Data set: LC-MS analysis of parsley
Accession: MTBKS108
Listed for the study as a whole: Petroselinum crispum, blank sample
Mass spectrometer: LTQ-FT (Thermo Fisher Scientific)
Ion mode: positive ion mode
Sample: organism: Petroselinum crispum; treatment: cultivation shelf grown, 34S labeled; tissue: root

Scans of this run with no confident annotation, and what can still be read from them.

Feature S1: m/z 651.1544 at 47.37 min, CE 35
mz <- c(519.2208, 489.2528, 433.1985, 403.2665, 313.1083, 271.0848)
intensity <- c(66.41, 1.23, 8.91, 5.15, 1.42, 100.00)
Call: Best ion formula, uncertain: C29H31O17+. This scan alone may not settle the call. Some main peaks are unassigned, so the spectrum may be mixed.

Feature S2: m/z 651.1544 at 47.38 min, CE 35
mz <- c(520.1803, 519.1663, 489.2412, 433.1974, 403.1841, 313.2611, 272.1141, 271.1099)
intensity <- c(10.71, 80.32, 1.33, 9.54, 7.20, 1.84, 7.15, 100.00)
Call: Best ion formula, uncertain: C29H31O17+. This scan alone may not settle the call.

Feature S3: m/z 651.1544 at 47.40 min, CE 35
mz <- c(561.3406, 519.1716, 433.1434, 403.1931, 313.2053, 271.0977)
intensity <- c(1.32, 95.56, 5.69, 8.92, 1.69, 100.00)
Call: Best ion formula, uncertain: C29H31O17+. This scan alone may not settle the call. Estimated probability 0.70.
Peak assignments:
- 271.0977 = C16H15O4+

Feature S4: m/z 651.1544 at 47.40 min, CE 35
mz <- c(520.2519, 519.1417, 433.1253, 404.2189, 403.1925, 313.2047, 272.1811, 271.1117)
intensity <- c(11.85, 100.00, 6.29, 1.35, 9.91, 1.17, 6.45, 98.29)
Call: Best ion formula, uncertain: C29H31O17+. This scan alone may not settle the call. Some main peaks are unassigned, so the spectrum may be mixed.

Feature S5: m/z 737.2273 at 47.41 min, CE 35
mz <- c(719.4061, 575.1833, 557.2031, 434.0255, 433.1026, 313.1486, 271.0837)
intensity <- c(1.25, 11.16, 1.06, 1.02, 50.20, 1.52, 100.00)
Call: Ranked ion formulas (unconfirmed): C33H38N4NaO14+ 0.08.

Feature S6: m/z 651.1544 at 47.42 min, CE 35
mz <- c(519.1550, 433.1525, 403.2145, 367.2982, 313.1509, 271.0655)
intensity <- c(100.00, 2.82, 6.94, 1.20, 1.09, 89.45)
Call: Best ion formula, uncertain: C29H31O17+. This scan alone may not settle the call. Some main peaks are unassigned, so the spectrum may be mixed.

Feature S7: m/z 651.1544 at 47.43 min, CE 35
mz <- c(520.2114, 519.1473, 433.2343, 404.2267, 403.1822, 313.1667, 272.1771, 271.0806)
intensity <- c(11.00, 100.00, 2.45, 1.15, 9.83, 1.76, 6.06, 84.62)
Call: Best ion formula, uncertain: C29H31O17+. This scan alone may not settle the call.

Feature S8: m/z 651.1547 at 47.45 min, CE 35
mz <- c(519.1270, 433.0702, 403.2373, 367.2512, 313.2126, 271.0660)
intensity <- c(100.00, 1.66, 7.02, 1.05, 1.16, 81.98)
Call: Best ion formula, uncertain: C29H31O17+. This scan alone may not settle the call. Estimated probability 0.70.
Peak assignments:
- 519.1270 = C28H23O10+ (CH8O7 lost)
- 271.0660 = C8H15O10+

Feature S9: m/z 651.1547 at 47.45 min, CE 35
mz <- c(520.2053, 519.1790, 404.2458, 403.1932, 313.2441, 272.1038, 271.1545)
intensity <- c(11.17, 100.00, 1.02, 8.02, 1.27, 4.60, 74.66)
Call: Best ion formula, uncertain: C29H31O17+. This scan alone may not settle the call. Some main peaks are unassigned, so the spectrum may be mixed.

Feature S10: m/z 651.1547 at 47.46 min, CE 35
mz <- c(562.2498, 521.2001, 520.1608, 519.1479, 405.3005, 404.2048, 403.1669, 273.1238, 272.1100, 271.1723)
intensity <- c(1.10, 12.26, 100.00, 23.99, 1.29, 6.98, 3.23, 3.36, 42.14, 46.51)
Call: Best ion formula, uncertain: C29H31O17+. This scan alone may not settle the call.

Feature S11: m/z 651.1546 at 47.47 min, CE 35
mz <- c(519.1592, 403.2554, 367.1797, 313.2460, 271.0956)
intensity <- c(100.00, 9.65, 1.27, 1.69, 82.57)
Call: Best ion formula, uncertain: C29H31O17+. This scan alone may not settle the call. Some main peaks are unassigned, so the spectrum may be mixed.

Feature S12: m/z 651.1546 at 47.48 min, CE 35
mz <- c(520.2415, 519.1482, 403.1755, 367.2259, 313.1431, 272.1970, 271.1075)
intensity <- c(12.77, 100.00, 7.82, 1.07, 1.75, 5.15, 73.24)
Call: Best ion formula, uncertain: C29H31O17+. This scan alone may not settle the call. Estimated probability 0.70.
Peak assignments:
- 519.1482 = C25H27O12+ (C4H4O5 lost)
- 403.1755 = C22H27O7+

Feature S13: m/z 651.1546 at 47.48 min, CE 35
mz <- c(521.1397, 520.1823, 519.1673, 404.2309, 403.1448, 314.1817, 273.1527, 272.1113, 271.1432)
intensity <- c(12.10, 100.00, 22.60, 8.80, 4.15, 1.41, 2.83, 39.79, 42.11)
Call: Best ion formula, uncertain: C29H31O17+. This scan alone may not settle the call. Some main peaks are unassigned, so the spectrum may be mixed.

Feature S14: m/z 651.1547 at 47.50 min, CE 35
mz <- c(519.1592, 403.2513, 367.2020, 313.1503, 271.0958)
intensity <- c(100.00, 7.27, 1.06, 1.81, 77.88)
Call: Best ion formula, uncertain: C29H31O17+. This scan alone may not settle the call. Some main peaks are unassigned, so the spectrum may be mixed.

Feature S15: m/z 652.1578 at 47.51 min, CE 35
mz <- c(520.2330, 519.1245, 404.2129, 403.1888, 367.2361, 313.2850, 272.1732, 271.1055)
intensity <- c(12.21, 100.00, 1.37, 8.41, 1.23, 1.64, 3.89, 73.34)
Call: Best ion formula, uncertain: C29H31O17+. The selected precursor is its M+1 isotope peak.

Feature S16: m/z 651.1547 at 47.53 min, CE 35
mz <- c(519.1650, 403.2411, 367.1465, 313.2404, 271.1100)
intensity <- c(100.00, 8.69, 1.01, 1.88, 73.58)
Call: Best ion formula, uncertain: C29H31O17+. This scan alone may not settle the call. Some main peaks are unassigned, so the spectrum may be mixed.

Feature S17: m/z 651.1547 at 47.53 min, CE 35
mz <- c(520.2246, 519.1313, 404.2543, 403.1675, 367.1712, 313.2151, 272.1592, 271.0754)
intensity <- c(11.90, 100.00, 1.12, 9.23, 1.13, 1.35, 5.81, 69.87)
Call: Best ion formula, uncertain: C29H31O17+. This scan alone may not settle the call.

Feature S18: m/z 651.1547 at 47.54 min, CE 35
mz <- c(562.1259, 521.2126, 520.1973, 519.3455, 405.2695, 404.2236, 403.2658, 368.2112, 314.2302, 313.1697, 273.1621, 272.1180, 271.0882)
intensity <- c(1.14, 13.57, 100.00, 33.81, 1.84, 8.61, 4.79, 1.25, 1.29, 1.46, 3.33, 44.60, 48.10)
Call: Best ion formula, uncertain: C29H35Cl2N6O3S2+. The selected precursor is its M+2 isotope peak.

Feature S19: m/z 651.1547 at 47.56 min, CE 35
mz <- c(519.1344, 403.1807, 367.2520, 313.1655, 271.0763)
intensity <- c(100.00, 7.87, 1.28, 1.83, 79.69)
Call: Tentatively Avatrombopag, O=C(Nc1nc(-c2cc(Cl)cs2)c(N2CCN(C3CCCCC3)CC2)s1)c1cnc(N2CCC(C(=O)O)CC2)c(Cl)c1 (C29H34Cl2N6O3S2, [M+H]+). The selected precursor is its M+2 isotope peak. Estimated probability 0.53.

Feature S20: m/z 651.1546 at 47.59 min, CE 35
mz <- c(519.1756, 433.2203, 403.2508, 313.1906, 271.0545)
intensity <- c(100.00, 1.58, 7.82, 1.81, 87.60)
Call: Tentatively Avatrombopag, O=C(Nc1nc(-c2cc(Cl)cs2)c(N2CCN(C3CCCCC3)CC2)s1)c1cnc(N2CCC(C(=O)O)CC2)c(Cl)c1 (C29H34Cl2N6O3S2, [M+H]+). The selected precursor is its M+2 isotope peak. Estimated probability 0.50.

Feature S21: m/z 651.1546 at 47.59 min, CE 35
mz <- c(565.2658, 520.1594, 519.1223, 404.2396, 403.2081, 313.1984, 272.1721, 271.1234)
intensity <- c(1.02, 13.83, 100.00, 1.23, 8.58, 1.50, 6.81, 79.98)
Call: [M+H]+ of C29H34Cl2N6O3S2; a weak lead is Avatrombopag, O=C(Nc1nc(-c2cc(Cl)cs2)c(N2CCN(C3CCCCC3)CC2)s1)c1cnc(N2CCC(C(=O)O)CC2)c(Cl)c1 or something close to it. The selected precursor is its M+2 isotope peak. Estimated probability 0.53.

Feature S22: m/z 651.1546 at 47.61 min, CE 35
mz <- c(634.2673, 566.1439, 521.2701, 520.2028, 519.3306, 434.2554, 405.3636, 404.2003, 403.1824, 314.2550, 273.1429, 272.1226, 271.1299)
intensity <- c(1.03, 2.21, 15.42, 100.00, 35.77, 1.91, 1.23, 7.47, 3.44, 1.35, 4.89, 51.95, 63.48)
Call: [M+H]+ of C29H34Cl2N6O3S2; a weak lead is Avatrombopag, O=C(Nc1nc(-c2cc(Cl)cs2)c(N2CCN(C3CCCCC3)CC2)s1)c1cnc(N2CCC(C(=O)O)CC2)c(Cl)c1 or something close to it. The selected precursor is its M+2 isotope peak. Estimated probability 0.54.

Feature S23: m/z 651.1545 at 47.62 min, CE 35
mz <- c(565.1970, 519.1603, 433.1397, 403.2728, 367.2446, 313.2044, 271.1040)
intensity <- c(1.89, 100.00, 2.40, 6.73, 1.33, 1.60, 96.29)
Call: [M+H]+ of C29H34Cl2N6O3S2; a weak lead is Avatrombopag, O=C(Nc1nc(-c2cc(Cl)cs2)c(N2CCN(C3CCCCC3)CC2)s1)c1cnc(N2CCC(C(=O)O)CC2)c(Cl)c1 or something close to it. The selected precursor is its M+2 isotope peak. Estimated probability 0.52.

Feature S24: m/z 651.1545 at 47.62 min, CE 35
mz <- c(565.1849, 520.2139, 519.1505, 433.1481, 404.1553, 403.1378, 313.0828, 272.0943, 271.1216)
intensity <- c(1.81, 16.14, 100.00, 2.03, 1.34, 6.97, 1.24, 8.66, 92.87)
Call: [M+H]+ of C29H34Cl2N6O3S2; a weak lead is Avatrombopag, O=C(Nc1nc(-c2cc(Cl)cs2)c(N2CCN(C3CCCCC3)CC2)s1)c1cnc(N2CCC(C(=O)O)CC2)c(Cl)c1 or something close to it. The selected precursor is its M+2 isotope peak. Estimated probability 0.51.

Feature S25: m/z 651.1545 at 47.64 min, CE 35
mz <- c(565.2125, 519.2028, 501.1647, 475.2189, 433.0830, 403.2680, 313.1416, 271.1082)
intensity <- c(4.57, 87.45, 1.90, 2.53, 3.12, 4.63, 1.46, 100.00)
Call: Tentatively Avatrombopag, O=C(Nc1nc(-c2cc(Cl)cs2)c(N2CCN(C3CCCCC3)CC2)s1)c1cnc(N2CCC(C(=O)O)CC2)c(Cl)c1 (C29H34Cl2N6O3S2, [M+H]+). The selected precursor is its M+2 isotope peak. Estimated probability 0.51.
